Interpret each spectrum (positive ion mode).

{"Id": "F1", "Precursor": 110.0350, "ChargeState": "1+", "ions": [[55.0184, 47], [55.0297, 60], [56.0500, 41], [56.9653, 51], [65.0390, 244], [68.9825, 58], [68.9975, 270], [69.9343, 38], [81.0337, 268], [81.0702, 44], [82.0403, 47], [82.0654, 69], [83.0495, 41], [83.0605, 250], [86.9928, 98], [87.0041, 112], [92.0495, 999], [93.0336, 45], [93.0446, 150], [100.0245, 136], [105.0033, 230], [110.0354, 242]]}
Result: Best ion formula, uncertain: C4H4N3O+. The call may need more than this one scan. tR 0.4 min.

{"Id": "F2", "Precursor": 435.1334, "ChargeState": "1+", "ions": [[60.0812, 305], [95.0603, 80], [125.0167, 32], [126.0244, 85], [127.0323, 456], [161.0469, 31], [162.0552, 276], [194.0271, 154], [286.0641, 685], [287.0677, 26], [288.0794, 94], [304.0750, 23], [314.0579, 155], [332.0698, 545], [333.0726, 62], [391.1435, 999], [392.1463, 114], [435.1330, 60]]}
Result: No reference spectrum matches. Tentative formulas, best first: C19H23N4O6S+ 0.22. Mass differences fit CO2 to 391.1435. Small ions: 95.0603 C5H7N2+, 60.0812 C3H10N+. tR 0.4 min.

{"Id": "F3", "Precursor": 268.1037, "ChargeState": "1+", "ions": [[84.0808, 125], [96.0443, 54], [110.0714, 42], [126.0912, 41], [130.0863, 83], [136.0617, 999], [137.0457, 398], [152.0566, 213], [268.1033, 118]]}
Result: Likely Adenosine, Nc1ncnc2c1ncn2C1OC(CO)C(O)C1O (C10H13N5O4, [M+H]+). Likely class: Purine nucleosides. tR 0.4 min.
Peak assignments: 84.0808 C5H10N+ (C5H4N4O4 lost); 96.0443 C5H6NO+ (C5H8N4O3 lost); 110.0714 C5H8N3+ (C5H6N2O4 lost); 126.0912 C7H12NO+ (C3H2N4O3 lost); 130.0863 C6H12NO2+ (C4H2N4O2 lost); 136.0617 C5H6N5+ protonated adenine; 137.0457 C5H5N4O+ (C5H9NO3 lost); 152.0566 C5H6N5O+ (C5H8O3 lost); 268.1033 precursor
Structure candidates for C10H13N5O4 [M+H]+, most likely first: Adenosine, Nc1ncnc2c1ncn2C1OC(CO)C(O)C1O 78%; something else 22%

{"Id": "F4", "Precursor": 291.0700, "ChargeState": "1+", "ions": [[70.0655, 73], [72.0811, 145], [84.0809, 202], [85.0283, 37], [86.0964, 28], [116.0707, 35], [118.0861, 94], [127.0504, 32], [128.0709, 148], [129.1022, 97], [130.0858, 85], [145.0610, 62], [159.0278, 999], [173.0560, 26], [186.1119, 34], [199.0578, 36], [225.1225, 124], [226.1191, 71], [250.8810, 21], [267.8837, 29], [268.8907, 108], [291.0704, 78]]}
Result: Best ion formula, uncertain: C10H12N4NaO5+. tR 0.4 min.
Peak assignments: 70.0655 C4H8N+; 72.0811 C4H10N+; 84.0809 C5H10N+; 128.0709 C6H10NO2+ (C4H2N3NaO3 lost); 145.0610 C5H9N2O3+ (C5H3N2NaO2 lost); 159.0278 C5H4N4NaO+ (C5H8O4 lost); 291.0704 precursor
Structure candidates for C10H12N4O5 [M+Na]+, most likely first: Inosine, O=c1nc[nH]c2c1ncn2C1OC(CO)C(O)C1O 38%; something else 62%

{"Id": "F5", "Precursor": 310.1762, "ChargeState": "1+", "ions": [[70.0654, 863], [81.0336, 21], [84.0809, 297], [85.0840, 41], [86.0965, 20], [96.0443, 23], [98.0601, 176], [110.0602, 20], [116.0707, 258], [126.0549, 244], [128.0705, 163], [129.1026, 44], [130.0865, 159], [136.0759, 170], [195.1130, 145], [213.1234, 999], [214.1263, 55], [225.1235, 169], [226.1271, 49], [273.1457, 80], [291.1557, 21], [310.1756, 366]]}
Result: Likely Pro-Pro-Pro, O=C(O)C1CCCN1C(=O)C1CCCN1C(=O)C1CCCN1 or a close isomer (C15H23N3O4, [M+H]+). Likely class: Polypeptides. tR 0.4 min.
Peak assignments: 70.0654 C4H8N+; 84.0809 C5H10N+; 98.0601 C5H8NO+; 116.0707 C5H10NO2+ (C10H14N2O2 lost); 126.0549 C6H8NO2+ (C9H16N2O2 lost); 128.0705 C6H10NO2+ (C9H14N2O2 lost); 129.1026 C6H13N2O+ (C9H11NO3 lost); 130.0865 C6H12NO2+ (C9H12N2O2 lost); 136.0759 C8H10NO+ (C7H14N2O3 lost); 195.1130 C10H15N2O2+ (C5H9NO2 lost); 213.1234 C10H17N2O3+ (C5H7NO lost); 225.1235 C11H17N2O3+ (C4H7NO lost); 310.1756 precursor
Structure candidates for C15H23N3O4 [M+H]+, most likely first: Pro-Pro-Pro, O=C(O)C1CCCN1C(=O)C1CCCN1C(=O)C1CCCN1 75%; something else 25%

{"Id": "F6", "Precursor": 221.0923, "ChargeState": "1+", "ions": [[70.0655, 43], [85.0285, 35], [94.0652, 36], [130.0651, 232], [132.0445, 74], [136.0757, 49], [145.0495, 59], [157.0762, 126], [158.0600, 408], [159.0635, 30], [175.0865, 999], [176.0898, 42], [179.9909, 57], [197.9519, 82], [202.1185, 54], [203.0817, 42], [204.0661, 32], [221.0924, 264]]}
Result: [M+H]+ of C11H12N2O3; best candidate, uncertain: Oxindolylalanine, NC(CC1C(=O)Nc2ccccc21)C(=O)O. tR 0.4 min.
Peak assignments: 70.0655 C4H8N+ (C7H5NO3 lost); 130.0651 C9H8N+ (C2H5NO3 lost); 132.0445 C8H6NO+ (C3H7NO2 lost); 136.0757 C8H10NO+ (C3H3NO2 lost); 157.0762 C10H9N2+ (CH2O2 + H2O lost); 158.0600 C10H8NO+ (CH5NO2 lost); 175.0865 C10H11N2O+ (CH2O2 lost); 203.0817 C11H11N2O2+ (H2O lost); 221.0924 precursor
Structure candidates for C11H12N2O3 [M+H]+, most likely first: Oxindolylalanine, NC(CC1C(=O)Nc2ccccc21)C(=O)O 63%; O=C(O)C1CC2c3ccccc3NOC2N1 4%; 2-(3-amino-2-oxo-3,4-dihydro-1H-quinolin-4-yl)acetic acid, NC1C(=O)Nc2ccccc2C1CC(=O)O 4%; O=C(O)C1CC2(O)c3ccccc3NC2N1 3%; something else 26%

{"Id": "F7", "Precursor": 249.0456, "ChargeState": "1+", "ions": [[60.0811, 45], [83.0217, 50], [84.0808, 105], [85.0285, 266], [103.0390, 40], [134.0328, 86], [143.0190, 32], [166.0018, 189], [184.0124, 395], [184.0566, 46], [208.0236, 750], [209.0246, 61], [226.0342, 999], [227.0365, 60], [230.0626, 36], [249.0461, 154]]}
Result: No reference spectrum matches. No confident formula. tR 0.3 min.

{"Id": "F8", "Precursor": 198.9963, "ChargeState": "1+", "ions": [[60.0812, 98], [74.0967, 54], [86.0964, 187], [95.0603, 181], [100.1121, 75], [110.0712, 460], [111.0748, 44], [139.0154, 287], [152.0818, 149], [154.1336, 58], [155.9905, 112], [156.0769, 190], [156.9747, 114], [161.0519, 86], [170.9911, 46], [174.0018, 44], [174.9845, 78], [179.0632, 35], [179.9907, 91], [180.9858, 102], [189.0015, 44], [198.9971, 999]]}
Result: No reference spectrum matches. No confident formula. Mass differences fit H2O to 180.9858, HNCO to 155.9905. tR 0.3 min.

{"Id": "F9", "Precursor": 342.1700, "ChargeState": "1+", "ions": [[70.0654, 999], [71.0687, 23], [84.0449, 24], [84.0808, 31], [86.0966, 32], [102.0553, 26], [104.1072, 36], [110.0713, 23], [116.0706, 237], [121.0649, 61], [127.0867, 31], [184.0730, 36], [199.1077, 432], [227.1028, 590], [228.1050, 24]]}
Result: Ion formula C20H24NO4+; adduct and structure open. This scan alone may not settle the call. tR 0.4 min.
Peak assignments: 70.0654 C4H8N+; 116.0706 C5H10NO2+; 121.0649 C8H9O+

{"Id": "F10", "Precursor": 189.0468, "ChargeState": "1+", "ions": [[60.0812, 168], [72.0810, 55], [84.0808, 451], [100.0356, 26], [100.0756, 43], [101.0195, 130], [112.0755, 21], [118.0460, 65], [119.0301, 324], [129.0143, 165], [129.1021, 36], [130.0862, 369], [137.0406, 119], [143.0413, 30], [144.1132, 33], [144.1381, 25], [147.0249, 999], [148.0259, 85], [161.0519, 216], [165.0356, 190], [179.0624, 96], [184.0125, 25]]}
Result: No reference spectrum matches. No confident formula. Mass differences fit CO to 161.0519. tR 0.3 min.

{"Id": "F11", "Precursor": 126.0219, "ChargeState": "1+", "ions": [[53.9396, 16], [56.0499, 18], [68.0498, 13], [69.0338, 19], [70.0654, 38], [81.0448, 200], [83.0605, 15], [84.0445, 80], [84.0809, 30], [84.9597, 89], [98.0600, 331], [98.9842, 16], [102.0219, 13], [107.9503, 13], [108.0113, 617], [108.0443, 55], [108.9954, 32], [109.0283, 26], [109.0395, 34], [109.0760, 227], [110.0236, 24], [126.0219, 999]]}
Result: C2H7NO3S, seen as [M+H]+; assigned to Taurine, NCCS(=O)(=O)O. tR 0.4 min.

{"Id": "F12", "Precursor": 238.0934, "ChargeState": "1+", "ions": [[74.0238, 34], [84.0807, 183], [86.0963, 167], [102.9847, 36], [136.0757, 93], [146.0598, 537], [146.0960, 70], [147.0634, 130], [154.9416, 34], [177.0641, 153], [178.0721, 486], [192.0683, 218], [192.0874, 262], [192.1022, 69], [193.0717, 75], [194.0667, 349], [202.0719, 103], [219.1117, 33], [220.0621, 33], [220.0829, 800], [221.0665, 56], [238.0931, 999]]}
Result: [M+H]+ of C9H11N5O3; best candidate, uncertain: Biopterin, CC(O)C(O)c1cnc2[nH]c(=N)nc(O)c2n1. Likely class: Pteridines and derivatives. tR 0.4 min.
Peak assignments: 74.0238 C2H4NO2+ (C7H8N4O lost); 84.0807 C5H10N+ (C4H2N4O3 lost); 177.0641 C7H7N5O+•; 178.0721 C7H8N5O+ (C2H4O2 lost); 192.0874 C8H10N5O+ (CH2O2 lost); 194.0667 C7H8N5O2+ (C2H4O lost); 202.0719 C9H8N5O+ (2 H2O lost); 220.0829 C9H10N5O2+ (H2O lost); 221.0665 C9H9N4O3+ (NH3 lost); 238.0931 precursor
Structure candidates for C9H11N5O3 [M+H]+, most likely first: Biopterin, CC(O)C(O)c1cnc2[nH]c(=N)nc(O)c2n1 58%; 7-[(1R,2S)-1,2-dihydroxypropyl]-2-imino-4aH-pteridin-4-one, CC(O)C(O)C1=NC2=NC(=N)NC(=O)C2N=C1 15%; something else 27%

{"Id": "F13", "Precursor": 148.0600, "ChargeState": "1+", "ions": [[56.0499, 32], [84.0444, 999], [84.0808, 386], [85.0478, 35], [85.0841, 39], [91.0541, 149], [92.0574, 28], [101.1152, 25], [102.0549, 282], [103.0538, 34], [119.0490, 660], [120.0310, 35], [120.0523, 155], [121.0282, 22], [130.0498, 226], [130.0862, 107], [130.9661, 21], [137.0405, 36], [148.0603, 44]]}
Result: Likely glutamic acid, NC(CCC(=O)O)C(=O)O (C5H9NO4, [M+H]+). This scan alone may not settle the call. tR 0.3 min.
Peak assignments: 84.0444 C4H6NO+ (CH2O2 + H2O lost); 102.0549 C4H8NO2+ (CH2O2 lost); 130.0498 C5H8NO3+ (H2O lost); 148.0603 precursor
Structure candidates for C5H9NO4 [M+H]+, most likely first: glutamic acid, NC(CCC(=O)O)C(=O)O 82%; something else 18%

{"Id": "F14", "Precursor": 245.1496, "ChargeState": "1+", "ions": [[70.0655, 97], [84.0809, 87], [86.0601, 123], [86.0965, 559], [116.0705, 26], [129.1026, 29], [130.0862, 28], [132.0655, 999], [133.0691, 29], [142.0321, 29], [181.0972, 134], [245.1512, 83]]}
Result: [M+H]+ of C11H20N2O4; a weak lead is CC(C)CC(N)C(=O)N1CC(O)CC1C(=O)O or something close to it. Likely class: Carboxylic acids and derivatives. tR 0.4 min.
Peak assignments: 70.0655 C4H8N+ (C7H13NO4 lost); 84.0809 C5H10N+ (C6H11NO4 lost); 86.0601 C4H8NO+ (C7H13NO3 lost); 86.0965 C5H12N+ (C6H9NO4 lost); 132.0655 C5H10NO3+ (C6H11NO lost); 181.0972 C9H13N2O2+ (C2H8O2 lost); 245.1512 precursor
Structure candidates for C11H20N2O4 [M+H]+, most likely first: CC(C)CC(N)C(=O)N1CC(O)CC1C(=O)O 69%; isoleucyl-hydroxyproline, CCC(C)C(N)C(=O)N1CC(O)CC1C(=O)O 13%; something else 18%

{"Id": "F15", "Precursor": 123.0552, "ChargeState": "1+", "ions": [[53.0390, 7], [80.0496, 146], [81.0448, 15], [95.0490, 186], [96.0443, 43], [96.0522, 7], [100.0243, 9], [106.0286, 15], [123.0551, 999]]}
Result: Ion formula C6H7N2O+; adduct and structure open. Likely class: Pyridines and derivatives. tR 0.3 min.
Peak assignments: 80.0496 C5H6N+ (HNCO lost); 81.0448 C4H5N2+ (C2H2O lost); 96.0443 C5H6NO+ (HCN lost); 106.0286 C6H4NO+ (NH3 lost); 123.0551 precursor

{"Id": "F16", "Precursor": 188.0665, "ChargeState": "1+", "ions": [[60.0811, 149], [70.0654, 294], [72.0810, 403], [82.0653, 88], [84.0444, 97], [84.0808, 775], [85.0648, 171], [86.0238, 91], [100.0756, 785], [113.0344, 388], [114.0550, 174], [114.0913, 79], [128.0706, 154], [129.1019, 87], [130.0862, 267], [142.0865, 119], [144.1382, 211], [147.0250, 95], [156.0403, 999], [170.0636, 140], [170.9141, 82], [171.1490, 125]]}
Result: Likely formula C6H9N3O4 ([M+H]+, ion C6H10N3O4+). tR 0.4 min.
Peak assignments: 60.0811 C3H10N+ (C3N2O4 lost); 70.0654 C4H8N+ (C2H2N2O4 lost); 72.0810 C4H10N+ (C2N2O4 lost); 82.0653 C5H8N+ (CH2N2O4 lost); 84.0444 C4H6NO+ (C2H4N2O3 lost); 84.0808 C5H10N+ (CN2O4 lost); 85.0648 C5H9O+ (CHN3O3 lost); 86.0238 C3H4NO2+ (C3H6N2O2 lost); 100.0756 C5H10NO+ (CN2O3 lost); 113.0344 C4H5N2O2+ (C2H5NO2 lost); 114.0550 C5H8NO2+ (CH2N2O2 lost); 156.0403 C5H6N3O3+ (CH4O lost)
Structure candidates for C6H9N3O4 [M+H]+, most likely first: Hydroxymetronidazole, O=[N+]([O-])c1cnc(CO)n1CCO 22%; something else 78%

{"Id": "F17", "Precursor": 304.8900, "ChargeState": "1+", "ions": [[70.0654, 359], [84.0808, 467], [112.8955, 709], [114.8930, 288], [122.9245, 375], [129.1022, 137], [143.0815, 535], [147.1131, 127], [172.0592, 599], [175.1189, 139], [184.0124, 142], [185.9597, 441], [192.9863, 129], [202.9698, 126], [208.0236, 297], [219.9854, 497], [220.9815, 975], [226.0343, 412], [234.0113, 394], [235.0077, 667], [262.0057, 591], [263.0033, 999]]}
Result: Likely inorganic or metal-containing ion. This scan alone may not settle the call. tR 0.2 min.

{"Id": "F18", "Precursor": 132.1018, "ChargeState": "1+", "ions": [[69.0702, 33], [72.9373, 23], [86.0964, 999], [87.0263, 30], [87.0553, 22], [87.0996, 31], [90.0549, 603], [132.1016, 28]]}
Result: [M+H]+ of C6H13NO2; a weak lead is Leucine, CC(C)CC(N)C(=O)O or something close to it. Likely class: Carboxylic acids and derivatives. tR 0.4 min.
Peak assignments: 86.0964 C5H12N+ (CH2O2 lost); 90.0549 C3H8NO2+ (C3H6 lost); 132.1016 precursor
Structure candidates for C6H13NO2 [M+H]+, most likely first: Leucine, CC(C)CC(N)C(=O)O 55%; Isoleucine, CCC(C)C(N)C(=O)O 6%; something else 39%

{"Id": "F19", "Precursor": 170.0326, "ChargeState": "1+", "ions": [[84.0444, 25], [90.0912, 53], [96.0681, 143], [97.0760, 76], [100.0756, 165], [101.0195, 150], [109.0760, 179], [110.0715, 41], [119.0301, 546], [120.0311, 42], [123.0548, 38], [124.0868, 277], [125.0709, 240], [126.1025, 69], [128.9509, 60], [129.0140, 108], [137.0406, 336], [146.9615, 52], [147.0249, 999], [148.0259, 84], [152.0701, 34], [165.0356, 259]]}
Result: Best ion formula, uncertain: C4H9KN3O2+. This ion alone may not settle the call. Much of the strong signal is not assigned to this ion. tR 0.3 min.

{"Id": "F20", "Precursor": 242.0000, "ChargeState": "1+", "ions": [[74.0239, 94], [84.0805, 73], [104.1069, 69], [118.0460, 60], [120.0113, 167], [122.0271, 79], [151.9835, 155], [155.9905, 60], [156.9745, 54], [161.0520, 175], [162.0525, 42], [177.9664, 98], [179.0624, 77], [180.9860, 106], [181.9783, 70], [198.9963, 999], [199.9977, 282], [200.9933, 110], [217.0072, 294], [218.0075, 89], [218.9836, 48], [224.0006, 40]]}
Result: Likely inorganic or metal-containing ion. This scan alone may not settle the call. tR 0.3 min.

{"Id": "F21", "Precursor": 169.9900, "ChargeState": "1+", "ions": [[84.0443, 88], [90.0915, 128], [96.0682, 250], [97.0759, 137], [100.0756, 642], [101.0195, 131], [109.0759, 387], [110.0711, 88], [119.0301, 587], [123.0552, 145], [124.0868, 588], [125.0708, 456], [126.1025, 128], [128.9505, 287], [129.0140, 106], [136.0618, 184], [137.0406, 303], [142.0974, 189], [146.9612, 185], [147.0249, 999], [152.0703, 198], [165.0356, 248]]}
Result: Likely inorganic or metal-containing ion. This scan alone may not settle the call. tR 0.3 min.

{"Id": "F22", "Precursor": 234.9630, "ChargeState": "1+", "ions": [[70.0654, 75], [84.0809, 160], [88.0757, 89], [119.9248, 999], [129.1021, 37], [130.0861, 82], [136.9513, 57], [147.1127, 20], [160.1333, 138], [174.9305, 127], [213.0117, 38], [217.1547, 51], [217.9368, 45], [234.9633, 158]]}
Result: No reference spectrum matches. No confident formula. tR 0.3 min.

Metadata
Sample origin: Mus musculus
Acquired on: Q Exactive
Study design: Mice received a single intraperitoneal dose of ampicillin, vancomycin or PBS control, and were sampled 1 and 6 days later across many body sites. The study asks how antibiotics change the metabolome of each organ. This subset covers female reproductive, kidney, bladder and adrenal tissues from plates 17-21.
Run details: extract: methanol-water (1:1); sex: female; method: C18 reverse phase, positive ESI, Q Exactive
Study: ABX 3D Mouse Plates 17-21
Repository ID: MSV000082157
